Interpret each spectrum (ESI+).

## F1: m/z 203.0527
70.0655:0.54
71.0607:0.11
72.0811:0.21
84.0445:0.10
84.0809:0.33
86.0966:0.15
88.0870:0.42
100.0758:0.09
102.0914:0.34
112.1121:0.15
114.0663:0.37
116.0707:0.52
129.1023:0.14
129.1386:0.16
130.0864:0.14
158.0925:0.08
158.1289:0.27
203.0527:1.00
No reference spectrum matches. Formula: undetermined. Low-mass fragments fit 84.0445 C4H6NO+, 71.0607 C3H7N2+. Often a marker: 84.0445 (glutamate or glutamine fragment); isomers are possible. tR 0.3 min.

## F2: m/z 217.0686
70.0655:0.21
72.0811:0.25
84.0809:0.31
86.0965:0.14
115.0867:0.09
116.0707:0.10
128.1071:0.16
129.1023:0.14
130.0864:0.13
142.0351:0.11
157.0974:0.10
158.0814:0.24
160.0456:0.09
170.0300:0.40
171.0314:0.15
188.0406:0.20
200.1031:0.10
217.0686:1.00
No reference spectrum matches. Formula: undetermined. Low-mass fragments fit 70.0655 C4H8N+. Often a marker: 70.0655 (proline immonium); isomers are possible. tR 0.3 min.

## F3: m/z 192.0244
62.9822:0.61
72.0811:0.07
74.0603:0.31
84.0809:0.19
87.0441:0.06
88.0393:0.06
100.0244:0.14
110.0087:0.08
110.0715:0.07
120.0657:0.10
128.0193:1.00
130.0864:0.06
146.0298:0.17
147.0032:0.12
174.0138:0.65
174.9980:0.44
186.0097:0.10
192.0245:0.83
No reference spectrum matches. Formula: undetermined. Losses from the precursor: NH3 to 174.9980, H2O to 174.0138, CH3NO to 147.0032, C5H7NO3 to 62.9822. tR 0.3 min.

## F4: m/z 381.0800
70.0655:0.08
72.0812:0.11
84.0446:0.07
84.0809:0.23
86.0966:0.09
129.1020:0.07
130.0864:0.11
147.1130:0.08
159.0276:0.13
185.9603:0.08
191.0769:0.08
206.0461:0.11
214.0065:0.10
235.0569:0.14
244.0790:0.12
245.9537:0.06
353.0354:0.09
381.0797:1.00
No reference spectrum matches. Formula: undetermined. Low-mass fragments fit 147.1130 C6H15N2O2+, 130.0864 C6H12NO2+, 86.0966 C5H12N+, 84.0809 C5H10N+, 84.0446 C4H6NO+, 72.0812 C4H10N+, 70.0655 C4H8N+. Often a marker: 86.0966 (leucine or isoleucine immonium), 84.0809 (lysine or pipecolate immonium), 84.0446 (glutamate or glutamine fragment); isomers are possible. tR 0.3 min.

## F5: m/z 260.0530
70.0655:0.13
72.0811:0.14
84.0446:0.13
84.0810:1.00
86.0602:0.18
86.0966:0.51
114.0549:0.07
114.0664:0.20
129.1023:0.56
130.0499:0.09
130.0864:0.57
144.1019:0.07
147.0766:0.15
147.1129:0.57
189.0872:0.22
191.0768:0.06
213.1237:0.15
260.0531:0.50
Best ion formula, uncertain: C6H15NO8P+. This spectrum alone may not be enough to confirm it. (p = 0.72). tR 0.3 min.
Peaks:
  70.0655 C4H8N+
  72.0811 C4H10N+
  84.0446 C4H6NO+
  84.0810 C5H10N+
  86.0602 C4H8NO+
  86.0966 C5H12N+
  114.0549 C5H8NO2+
  130.0499 C5H8NO3+
  130.0864 C6H12NO2+
  260.0531 precursor
Candidates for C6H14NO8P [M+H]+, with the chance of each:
  glycero-3-phosphoserine, NC(COP(=O)(O)OCC(O)CO)C(=O)O, p=0.46
  not listed, p=0.54

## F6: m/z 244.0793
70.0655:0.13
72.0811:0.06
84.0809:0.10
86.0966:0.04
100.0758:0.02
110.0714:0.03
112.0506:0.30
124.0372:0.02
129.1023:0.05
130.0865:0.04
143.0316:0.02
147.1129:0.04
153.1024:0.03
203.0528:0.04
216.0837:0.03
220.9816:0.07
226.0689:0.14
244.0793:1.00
Likely formula C8H15NO6 ([M+Na]+, ion C8H15NNaO6+). Likely class: Organooxygen compounds. (p = 0.95). tR 0.3 min.
Peaks:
  70.0655 C4H8N+
  72.0811 C4H10N+
  84.0809 C5H10N+
  86.0966 C5H12N+
  100.0758 C5H10NO+
  124.0372 C4H7NNaO2+
  130.0865 C6H12NO2+
  143.0316 C4H8NaO4+
  203.0528 C6H12NaO6+
  216.0837 C7H15NNaO5+
  226.0689 C8H13NNaO5+
  244.0793 precursor
Candidates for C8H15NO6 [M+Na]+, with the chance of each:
  N-acetylglucosamine, CC(=O)NC1C(O)OC(CO)C(O)C1O, p=0.47
  N-Acetyl-D-Mannosamine, CC(=O)NC(C=O)C(O)C(O)C(O)CO, p=0.07
  CN(C=O)C1C(O)OC(CO)C(O)C1O, p=0.07
  not listed, p=0.39

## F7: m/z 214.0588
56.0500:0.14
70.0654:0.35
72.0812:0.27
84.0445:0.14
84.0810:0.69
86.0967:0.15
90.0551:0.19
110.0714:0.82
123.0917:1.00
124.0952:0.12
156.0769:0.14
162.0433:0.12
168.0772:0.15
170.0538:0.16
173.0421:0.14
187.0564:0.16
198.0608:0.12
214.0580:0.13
Best ion formula, uncertain: C6H13KN3O3+. (p = 0.76). tR 0.3 min.
Peaks:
  56.0500 C3H6N+
  70.0654 C4H8N+
  72.0812 C4H10N+
  84.0445 C4H6NO+
  84.0810 C5H10N+
  86.0967 C5H12N+
  90.0551 C3H8NO2+
  110.0714 C5H8N3+
  156.0769 C6H10N3O2+
  214.0580 precursor
Candidates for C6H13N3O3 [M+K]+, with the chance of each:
  Citrulline, NC(=O)NCCCC(N)C(=O)O, p=0.27
  not listed, p=0.73

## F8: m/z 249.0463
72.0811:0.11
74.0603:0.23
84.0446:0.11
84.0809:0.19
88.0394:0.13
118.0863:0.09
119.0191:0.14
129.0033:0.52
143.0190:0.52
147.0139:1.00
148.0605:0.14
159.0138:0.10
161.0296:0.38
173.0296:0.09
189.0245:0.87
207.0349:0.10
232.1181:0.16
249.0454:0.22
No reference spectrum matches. Formula: undetermined. Losses from the precursor: C2H2O to 207.0349, C2H4O2 to 189.0245. Low-mass fragments fit 88.0394 C3H6NO2+. tR 0.3 min.

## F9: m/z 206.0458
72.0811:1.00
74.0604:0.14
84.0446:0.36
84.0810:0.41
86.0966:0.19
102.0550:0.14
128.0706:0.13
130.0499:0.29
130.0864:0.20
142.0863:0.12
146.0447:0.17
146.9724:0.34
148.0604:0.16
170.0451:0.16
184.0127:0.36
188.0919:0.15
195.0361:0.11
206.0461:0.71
Best ion formula, uncertain: C5H13NNaO4S+. This spectrum alone may not be enough to confirm it. (p = 0.67). tR 0.3 min.
Peaks:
  72.0811 C4H10N+
  74.0604 C3H8NO+
  84.0446 C4H6NO+
  84.0810 C5H10N+
  86.0966 C5H12N+
  102.0550 C4H8NO2+
  130.0499 C5H8NO3+
  146.9724 C2H4NaO4S+
  148.0604 C5H10NO4+
  206.0461 precursor
Candidates, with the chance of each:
  choline sulfate, C[N+](C)(C)CCOS(=O)(=O)[O-] as [M+Na]+, p=0.36
  (2-hydroxy-2-sulfoethyl)-trimethylazanium, C[N+](C)(C)CC(O)S(=O)(=O)O as [M+Na]+, p=0.03
  not listed, p=0.61

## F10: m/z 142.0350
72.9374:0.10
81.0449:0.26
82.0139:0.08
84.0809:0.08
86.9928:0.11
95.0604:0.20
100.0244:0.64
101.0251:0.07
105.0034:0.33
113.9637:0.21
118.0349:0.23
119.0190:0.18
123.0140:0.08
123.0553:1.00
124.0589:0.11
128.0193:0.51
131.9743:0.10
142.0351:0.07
Likely magnesium adduct ion: MgC4H8NO3+. (p = 0.57). tR 0.3 min.

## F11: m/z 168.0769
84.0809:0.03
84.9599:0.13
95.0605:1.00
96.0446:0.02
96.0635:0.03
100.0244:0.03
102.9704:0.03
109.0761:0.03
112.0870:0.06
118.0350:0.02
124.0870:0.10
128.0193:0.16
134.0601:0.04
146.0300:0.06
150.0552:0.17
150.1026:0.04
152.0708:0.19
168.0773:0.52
Likely Spinacine, O=C(O)C1Cc2[nH]cnc2CN1 (C7H9N3O2, [M+H]+). Likely class: Carboxylic acids and derivatives. (p = 0.85). tR 0.3 min.
Peaks:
  95.0605 C5H7N2+
  112.0870 C5H10N3+
  124.0870 C6H10N3+
  168.0773 precursor
Candidates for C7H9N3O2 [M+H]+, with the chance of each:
  Spinacine, O=C(O)C1Cc2[nH]cnc2CN1, p=0.85
  not listed, p=0.15

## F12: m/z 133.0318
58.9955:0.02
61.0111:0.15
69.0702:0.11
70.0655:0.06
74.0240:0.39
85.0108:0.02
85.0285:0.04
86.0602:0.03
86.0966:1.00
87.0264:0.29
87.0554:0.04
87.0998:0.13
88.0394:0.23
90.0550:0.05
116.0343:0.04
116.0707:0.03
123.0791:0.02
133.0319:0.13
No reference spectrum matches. Formula: undetermined. Losses from the precursor: CH2O2 to 87.0264. Low-mass fragments fit 69.0702 C5H9+. tR 0.3 min.

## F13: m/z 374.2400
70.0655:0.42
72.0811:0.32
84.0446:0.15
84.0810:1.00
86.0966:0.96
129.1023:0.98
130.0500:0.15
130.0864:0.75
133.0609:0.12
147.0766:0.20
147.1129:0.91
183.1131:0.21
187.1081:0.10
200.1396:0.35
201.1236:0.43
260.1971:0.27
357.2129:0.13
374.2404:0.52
Tentatively asparagylleucyllysine, CC(C)CC(NC(=O)C(N)CC(N)=O)C(=O)NC(CCCCN)C(=O)O or a related isomer (C16H31N5O5, [M+H]+). Likely class: Polypeptides. (p = 0.51). tR 0.3 min.
Peaks:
  70.0655 C4H8N+
  72.0811 C4H10N+
  84.0446 C4H6NO+
  84.0810 C5H10N+
  86.0966 C5H12N+
  129.1023 C6H13N2O+
  130.0500 C5H8NO3+
  130.0864 C6H12NO2+
  133.0609 C4H9N2O3+
  147.0766 C5H11N2O3+
  147.1129 C6H15N2O2+
  183.1131 C9H15N2O2+
  187.1081 C8H15N2O3+
  200.1396 C9H18N3O2+
  201.1236 C9H17N2O3+
  260.1971 C12H26N3O3+
  357.2129 C16H29N4O5+
  374.2404 precursor
Candidates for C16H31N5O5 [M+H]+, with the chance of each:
  asparagylleucyllysine, CC(C)CC(NC(=O)C(N)CC(N)=O)C(=O)NC(CCCCN)C(=O)O, p=0.21
  asparagylisoleucyllysine, CCC(C)C(NC(=O)C(N)CC(N)=O)C(=O)NC(CCCCN)C(=O)O, p=0.07
  not listed, p=0.72

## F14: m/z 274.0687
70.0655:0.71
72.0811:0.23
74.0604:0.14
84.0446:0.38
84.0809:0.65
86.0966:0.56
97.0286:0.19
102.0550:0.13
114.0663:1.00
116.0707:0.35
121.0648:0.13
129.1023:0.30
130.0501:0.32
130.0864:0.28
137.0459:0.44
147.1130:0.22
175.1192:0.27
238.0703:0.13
Best ion formula, uncertain: C9H17KNO6+. This ion alone may not settle the call. (p = 0.58). tR 0.3 min.
Peaks:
  70.0655 C4H8N+
  72.0811 C4H10N+
  74.0604 C3H8NO+
  84.0446 C4H6NO+
  84.0809 C5H10N+
  86.0966 C5H12N+
  97.0286 C5H5O2+
  102.0550 C4H8NO2+
  116.0707 C5H10NO2+
  121.0648 C8H9O+
  130.0501 C5H8NO3+
  130.0864 C6H12NO2+

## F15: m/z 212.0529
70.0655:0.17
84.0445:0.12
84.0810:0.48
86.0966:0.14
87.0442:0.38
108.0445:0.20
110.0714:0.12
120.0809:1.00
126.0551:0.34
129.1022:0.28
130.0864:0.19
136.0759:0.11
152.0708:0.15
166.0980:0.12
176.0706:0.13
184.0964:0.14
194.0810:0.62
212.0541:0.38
Ion formula C7H11NNaO5+; adduct and structure open. This ion alone may not settle the call. tR 0.3 min.
